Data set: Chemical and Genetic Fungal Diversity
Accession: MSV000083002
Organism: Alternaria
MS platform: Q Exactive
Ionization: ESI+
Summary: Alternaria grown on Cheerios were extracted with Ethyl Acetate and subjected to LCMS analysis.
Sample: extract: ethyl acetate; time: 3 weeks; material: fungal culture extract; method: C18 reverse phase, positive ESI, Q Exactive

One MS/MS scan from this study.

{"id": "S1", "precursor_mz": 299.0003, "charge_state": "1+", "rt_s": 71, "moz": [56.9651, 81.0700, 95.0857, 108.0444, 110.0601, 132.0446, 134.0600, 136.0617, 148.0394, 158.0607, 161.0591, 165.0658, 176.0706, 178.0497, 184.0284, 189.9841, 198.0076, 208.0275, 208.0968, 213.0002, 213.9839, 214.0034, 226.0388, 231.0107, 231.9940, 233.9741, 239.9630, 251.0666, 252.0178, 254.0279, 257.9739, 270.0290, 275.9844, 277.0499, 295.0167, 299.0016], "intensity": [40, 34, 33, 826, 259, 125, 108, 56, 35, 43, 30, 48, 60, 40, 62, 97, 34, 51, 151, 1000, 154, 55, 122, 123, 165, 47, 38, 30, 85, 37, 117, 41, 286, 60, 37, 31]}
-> Mass differences fit C3H2O3 to 213.0002. Tentative formulas, best first: C7H11N2O7S2+ (60% of fragment height). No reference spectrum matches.
